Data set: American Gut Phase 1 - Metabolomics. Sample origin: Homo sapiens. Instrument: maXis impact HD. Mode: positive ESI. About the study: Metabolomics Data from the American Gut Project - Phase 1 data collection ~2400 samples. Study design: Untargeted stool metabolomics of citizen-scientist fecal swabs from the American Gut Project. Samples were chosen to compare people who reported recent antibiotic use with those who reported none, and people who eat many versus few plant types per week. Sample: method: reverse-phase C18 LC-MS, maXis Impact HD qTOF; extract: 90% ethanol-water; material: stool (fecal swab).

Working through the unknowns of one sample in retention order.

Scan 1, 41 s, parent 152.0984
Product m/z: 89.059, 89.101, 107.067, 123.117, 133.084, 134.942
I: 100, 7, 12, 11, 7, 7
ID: Not annotated.

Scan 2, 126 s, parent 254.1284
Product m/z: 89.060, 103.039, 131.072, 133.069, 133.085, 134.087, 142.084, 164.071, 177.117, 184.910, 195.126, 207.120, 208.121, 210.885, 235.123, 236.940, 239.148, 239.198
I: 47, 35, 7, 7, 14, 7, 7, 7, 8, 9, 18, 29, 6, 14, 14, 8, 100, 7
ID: Low-mass fragments fit 89.060 C4H9O2+. Commonly read as 89.060 (polyethylene glycol unit), though other structures fit.

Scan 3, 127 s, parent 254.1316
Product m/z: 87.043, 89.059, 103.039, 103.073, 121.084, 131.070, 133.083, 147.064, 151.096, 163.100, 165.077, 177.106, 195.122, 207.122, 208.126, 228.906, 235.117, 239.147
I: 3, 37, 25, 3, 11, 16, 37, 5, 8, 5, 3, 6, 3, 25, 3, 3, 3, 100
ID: Not annotated.

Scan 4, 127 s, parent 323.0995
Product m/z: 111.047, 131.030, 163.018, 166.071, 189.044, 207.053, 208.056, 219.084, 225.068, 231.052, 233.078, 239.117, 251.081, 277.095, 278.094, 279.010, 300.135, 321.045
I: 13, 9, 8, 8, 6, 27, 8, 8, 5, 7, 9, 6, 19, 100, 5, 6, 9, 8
assignment: -, C3H8NaO4+ (C13H8N2 lost), -, -, -, C11H8N2NaO+ (C5H8O3 lost), -, -, -, C13H8N2NaO+ (C3H8O3 lost), -, C15H15N2O+ (CHNaO3 lost), C15H11N2O2+ (CH5NaO2 lost), C15H14N2NaO2+ (CH2O2 lost), -, -, -, -
ID: Tentative composition C16H16N2NaO4+. (p = 0.57)

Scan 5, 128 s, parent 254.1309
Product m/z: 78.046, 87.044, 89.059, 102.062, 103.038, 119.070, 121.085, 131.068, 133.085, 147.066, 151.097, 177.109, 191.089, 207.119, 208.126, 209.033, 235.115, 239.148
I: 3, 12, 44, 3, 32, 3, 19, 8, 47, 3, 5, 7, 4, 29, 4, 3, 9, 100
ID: Unassigned.

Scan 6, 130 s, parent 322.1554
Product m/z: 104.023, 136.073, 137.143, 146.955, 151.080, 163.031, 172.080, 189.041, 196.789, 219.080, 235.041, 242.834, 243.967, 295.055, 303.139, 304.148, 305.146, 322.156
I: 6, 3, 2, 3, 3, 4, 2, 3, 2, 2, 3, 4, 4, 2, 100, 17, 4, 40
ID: Tentative composition C19H20N3O2+. A better scan would help confirm this.

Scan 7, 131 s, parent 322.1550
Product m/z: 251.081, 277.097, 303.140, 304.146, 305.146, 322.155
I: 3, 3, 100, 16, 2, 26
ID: Tentative composition C19H20N3O2+. A better scan would help confirm this.

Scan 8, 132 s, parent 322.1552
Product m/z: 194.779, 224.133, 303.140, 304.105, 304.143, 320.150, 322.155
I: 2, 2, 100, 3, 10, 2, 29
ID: Tentative composition C19H20N3O2+. A better scan would help confirm this.

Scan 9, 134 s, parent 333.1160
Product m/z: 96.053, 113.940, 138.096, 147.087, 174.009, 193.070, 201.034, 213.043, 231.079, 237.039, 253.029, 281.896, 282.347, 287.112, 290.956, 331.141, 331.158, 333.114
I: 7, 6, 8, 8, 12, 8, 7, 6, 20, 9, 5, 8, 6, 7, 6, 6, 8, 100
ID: Tentative composition C12H22NaO9+. A better scan would help confirm this.

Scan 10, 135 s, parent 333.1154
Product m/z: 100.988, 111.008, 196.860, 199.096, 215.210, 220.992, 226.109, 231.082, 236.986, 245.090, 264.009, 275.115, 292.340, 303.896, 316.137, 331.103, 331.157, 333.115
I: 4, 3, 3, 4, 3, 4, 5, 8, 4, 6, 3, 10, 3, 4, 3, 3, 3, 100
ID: Tentative composition C12H22NaO9+. A better scan would help confirm this.

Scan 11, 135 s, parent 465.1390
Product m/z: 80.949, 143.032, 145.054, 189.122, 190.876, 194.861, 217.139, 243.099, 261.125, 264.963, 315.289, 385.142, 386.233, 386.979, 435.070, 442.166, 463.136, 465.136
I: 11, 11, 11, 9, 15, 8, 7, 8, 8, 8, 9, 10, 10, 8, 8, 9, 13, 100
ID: Tentative composition C20H26NaO11+. A better scan would help confirm this.

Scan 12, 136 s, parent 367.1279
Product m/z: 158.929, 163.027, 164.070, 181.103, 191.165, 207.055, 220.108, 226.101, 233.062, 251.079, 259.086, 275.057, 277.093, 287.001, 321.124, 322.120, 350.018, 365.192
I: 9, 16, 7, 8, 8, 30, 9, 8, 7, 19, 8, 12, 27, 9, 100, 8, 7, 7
assignment: -, C8H5NO3+•, C9H10NO2+, -, -, C13H7N2O+ (C7H12O4 lost), -, -, -, C12H13NO5+•, C17H11N2O+ (C3H8O4 lost), C17H9NO3+•, C14H15NO5+•, -, C19H17N2O3+ (CH2O2 lost), -, -, -
ID: Tentative composition C20H19N2O5+. A better scan would help confirm this. (p = 0.82)

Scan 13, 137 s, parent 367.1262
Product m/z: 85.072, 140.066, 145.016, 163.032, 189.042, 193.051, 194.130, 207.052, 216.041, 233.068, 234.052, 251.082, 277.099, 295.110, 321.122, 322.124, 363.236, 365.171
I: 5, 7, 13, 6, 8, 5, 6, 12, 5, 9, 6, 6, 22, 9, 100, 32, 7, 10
assignment: -, -, -, -, -, -, -, C10H9NO4+•, -, -, -, C15H11N2O2+ (C5H8O3 lost), -, -, C19H17N2O3+ (CH2O2 lost), -, -, -
ID: Tentative composition C20H19N2O5+. A better scan would help confirm this. (p = 0.80)

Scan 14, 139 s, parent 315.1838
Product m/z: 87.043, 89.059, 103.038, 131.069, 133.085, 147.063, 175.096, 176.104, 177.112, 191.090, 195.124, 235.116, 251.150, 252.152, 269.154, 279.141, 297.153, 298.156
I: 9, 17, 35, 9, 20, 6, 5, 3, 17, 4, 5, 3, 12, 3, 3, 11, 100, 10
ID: Reads as magnesium adduct ion (MgC15H31O3S+). (p = 0.50)

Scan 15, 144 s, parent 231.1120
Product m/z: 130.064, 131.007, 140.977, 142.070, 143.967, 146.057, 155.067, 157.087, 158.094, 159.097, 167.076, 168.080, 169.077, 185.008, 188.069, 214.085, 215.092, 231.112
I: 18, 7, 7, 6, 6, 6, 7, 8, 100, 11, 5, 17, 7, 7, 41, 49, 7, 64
assignment: C9H8N+ (C4H7NO2 lost), -, -, -, -, -, -, -, -, -, -, C12H10N+ (CH5NO2 lost), -, -, C11H10NO2+ (C2H5N lost), C13H12NO2+ (NH3 lost), -, precursor
ID: Ion formula C13H15N2O2+; adduct and structure open. A better scan would help confirm this. (p = 0.96)
